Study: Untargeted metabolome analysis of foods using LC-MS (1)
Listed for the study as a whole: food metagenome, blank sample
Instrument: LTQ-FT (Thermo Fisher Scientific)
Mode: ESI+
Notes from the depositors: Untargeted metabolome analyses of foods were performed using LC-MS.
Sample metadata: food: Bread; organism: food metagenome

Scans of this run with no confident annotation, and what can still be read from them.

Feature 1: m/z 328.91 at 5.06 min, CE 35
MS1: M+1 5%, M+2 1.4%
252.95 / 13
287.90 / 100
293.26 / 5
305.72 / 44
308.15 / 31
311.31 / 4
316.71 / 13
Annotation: Likely inorganic or metal-containing ion. Confidence 0.65.

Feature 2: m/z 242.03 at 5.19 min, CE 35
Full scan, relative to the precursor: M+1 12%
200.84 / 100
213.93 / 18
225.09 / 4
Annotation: Likely inorganic or metal-containing ion. Confidence 0.65.

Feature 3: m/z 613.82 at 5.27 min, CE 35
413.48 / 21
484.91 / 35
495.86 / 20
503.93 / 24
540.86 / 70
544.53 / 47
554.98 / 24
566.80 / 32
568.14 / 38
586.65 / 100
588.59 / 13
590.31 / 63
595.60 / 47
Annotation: Likely inorganic or metal-containing ion. Confidence 0.65. The spectrum may be mixed.

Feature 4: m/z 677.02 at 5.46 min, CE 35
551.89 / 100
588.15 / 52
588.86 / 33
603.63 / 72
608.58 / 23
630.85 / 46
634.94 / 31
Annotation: Likely inorganic or metal-containing ion. Confidence 0.65.

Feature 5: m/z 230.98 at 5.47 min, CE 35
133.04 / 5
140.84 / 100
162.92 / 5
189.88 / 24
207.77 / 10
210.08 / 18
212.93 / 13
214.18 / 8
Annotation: Likely inorganic or metal-containing ion. Confidence 0.65.

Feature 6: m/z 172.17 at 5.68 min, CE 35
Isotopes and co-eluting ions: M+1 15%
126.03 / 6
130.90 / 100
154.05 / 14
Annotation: Tentative composition C10H22NO+.

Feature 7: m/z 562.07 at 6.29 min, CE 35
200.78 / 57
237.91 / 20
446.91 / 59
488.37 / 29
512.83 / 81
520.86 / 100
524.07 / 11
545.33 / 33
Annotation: Likely inorganic or metal-containing ion. Confidence 0.65.

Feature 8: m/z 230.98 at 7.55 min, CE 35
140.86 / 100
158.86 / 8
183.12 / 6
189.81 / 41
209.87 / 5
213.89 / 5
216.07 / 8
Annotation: Likely inorganic or metal-containing ion. Confidence 0.65.

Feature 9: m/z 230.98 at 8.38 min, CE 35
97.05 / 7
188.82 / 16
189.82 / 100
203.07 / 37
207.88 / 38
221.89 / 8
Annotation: Likely inorganic or metal-containing ion. Confidence 0.65.

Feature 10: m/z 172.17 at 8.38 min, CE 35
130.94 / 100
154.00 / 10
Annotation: Tentative composition C10H22NO+.

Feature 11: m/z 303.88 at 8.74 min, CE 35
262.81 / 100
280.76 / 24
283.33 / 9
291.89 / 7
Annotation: Likely inorganic or metal-containing ion. Confidence 0.65. The spectrum may be mixed.

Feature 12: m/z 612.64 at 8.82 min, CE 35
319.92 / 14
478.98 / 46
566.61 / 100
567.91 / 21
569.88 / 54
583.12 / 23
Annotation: Likely inorganic or metal-containing ion. Confidence 0.65.

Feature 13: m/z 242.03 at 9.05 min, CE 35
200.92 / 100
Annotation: Likely inorganic or metal-containing ion. Confidence 0.65.

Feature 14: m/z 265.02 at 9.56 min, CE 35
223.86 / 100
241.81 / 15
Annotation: Likely inorganic or metal-containing ion. Confidence 0.80.

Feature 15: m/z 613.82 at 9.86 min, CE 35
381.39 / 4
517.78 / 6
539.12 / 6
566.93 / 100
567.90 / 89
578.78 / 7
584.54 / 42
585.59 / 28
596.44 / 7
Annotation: Likely inorganic or metal-containing ion. Confidence 0.65. The spectrum may be mixed.
